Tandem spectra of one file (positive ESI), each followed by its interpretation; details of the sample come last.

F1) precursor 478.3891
88.112 100 C5H14N+
Ion formula probably C29H52NO4+. Confidence 0.74. tR 438 s. Collision energy 30.

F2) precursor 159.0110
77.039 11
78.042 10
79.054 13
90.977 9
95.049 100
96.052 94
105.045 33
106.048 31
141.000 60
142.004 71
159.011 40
[M+H]+ of C6H6O3S: Benzenesulfonic acid, O=S(=O)(O)c1ccccc1. Much of the strong signal is not assigned to this ion. tR 439 s. Collision energy 30.

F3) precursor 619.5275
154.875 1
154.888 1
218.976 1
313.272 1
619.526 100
Composition C37H72NaO5+; not identified further. This ion alone may not settle the call. tR 442 s. Collision energy 30.

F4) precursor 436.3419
71.085 8 C5H11+
108.068 6
149.023 100 C8H5O3+
167.034 23 C8H7O4+
213.066 43
Likely formula C26H42O4 ([M+NH4]+, ion C26H46NO4+). Likely class: Benzene and substituted derivatives. Confidence 0.74. tR 443 s. Collision energy 30.
Possible structures for C26H42O4 [M+NH4]+ (probability): Dinonyl phthalate, CCCCCCCCCOC(=O)c1ccccc1C(=O)OCCCCCCCCC: 0.17 | 2-octadecoxycarbonylbenzoic acid, CCCCCCCCCCCCCCCCCCOC(=O)c1ccccc1C(=O)O: 0.05 | Octyl decyl phthalate, CCCCCCCCCCOC(=O)c1ccccc1C(=O)OCCCCCCCC: 0.04 | not listed: 0.74

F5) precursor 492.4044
85.101 9 C6H13+
102.128 100 C6H16N+
Ion formula probably C30H54NO4+. Confidence 0.64. tR 443 s. Collision energy 30.

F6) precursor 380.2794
85.101 13 C6H13+
102.128 100 C6H16N+
213.157 6
Ion formula probably C22H38NO4+. Confidence 0.82. tR 444 s. Collision energy 30.

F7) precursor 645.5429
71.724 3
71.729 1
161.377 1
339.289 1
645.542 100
Composition C39H74NaO5+; not identified further. This ion alone may not settle the call. tR 444 s. Collision energy 30.

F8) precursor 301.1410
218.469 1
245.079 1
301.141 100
Composition C16H22NaO4+; not identified further. This ion alone may not settle the call. tR 446 s. Collision energy 30.

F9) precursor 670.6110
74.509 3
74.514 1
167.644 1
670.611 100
Composition C42H81NNaO3+; not identified further. This ion alone may not settle the call. tR 447 s. Collision energy 30.

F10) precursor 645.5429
304.216 1
341.305 1 C21H41O3+
361.271 1 C21H38NaO3+
645.540 100 precursor
Likely formula C39H74O5 ([M+Na]+, ion C39H74NaO5+). Likely class: Glycerolipids. A better scan would help confirm this. Confidence 0.89. tR 447 s. Collision energy 30.

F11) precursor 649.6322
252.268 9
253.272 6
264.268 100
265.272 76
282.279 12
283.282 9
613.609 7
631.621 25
Tentatively the lipid Cer 42:2;O2 (C42H81NO3, [M+H]+). The selected precursor is its M+1 isotope peak. Confidence 0.57. tR 447 s. Collision energy 30.

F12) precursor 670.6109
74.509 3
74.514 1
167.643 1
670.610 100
Composition C42H81NNaO3+; not identified further. This ion alone may not settle the call. tR 449 s. Collision energy 30.

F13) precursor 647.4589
71.936 3
71.942 1
147.117 8 C11H15+
161.856 1
189.164 2 C14H21+
235.052 3 C12H12O3P+
291.114 8 C16H20O3P+
329.168 1
347.177 11 C20H28O3P+
385.229 2
403.239 1 C24H36O3P+
441.291 13
591.395 3 C38H56O3P+ (loss of C4H8)
647.458 100 precursor
Tentatively Irgafos 168, CC(C)(C)c1ccc(OP(Oc2ccc(C(C)(C)C)cc2C(C)(C)C)Oc2ccc(C(C)(C)C)cc2C(C)(C)C)c(C(C)(C)C)c1 (C42H63O3P, [M+H]+). Likely class: Benzene and substituted derivatives. Confidence 0.62. tR 449 s. Collision energy 30.
Possible structures for C42H63O3P [M+H]+ (probability): Irgafos 168, CC(C)(C)c1ccc(OP(Oc2ccc(C(C)(C)C)cc2C(C)(C)C)Oc2ccc(C(C)(C)C)cc2C(C)(C)C)c(C(C)(C)C)c1: 0.62 | tris(3,5-ditert-butylphenyl) phosphite, CC(C)(C)c1cc(OP(Oc2cc(C(C)(C)C)cc(C(C)(C)C)c2)Oc2cc(C(C)(C)C)cc(C(C)(C)C)c2)cc(C(C)(C)C)c1: 0.04 | not listed: 0.34

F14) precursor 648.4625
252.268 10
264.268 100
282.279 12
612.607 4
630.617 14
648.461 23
Composition C42H64O3P+; not identified further. The selected precursor is its M+1 isotope peak. The spectrum may be mixed. tR 449 s. Collision energy 30.

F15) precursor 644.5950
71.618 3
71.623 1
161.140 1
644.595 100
Composition C40H79NNaO3+; not identified further. This ion alone may not settle the call. tR 450 s. Collision energy 30.

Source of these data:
Organism or sample type: Homo sapiens
Instrument: Thermo Q Exactive HF hybrid Orbitrap
Study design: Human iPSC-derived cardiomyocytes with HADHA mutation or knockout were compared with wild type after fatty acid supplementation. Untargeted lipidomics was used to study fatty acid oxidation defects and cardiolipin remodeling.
Genotype: HADHA mutant
Material: iPSC-derived cardiomyocytes
Treatment: fatty acid supplementation
Time: 6 days
Mass range: lowmz
Method: reversed phase C18, positive mode
Data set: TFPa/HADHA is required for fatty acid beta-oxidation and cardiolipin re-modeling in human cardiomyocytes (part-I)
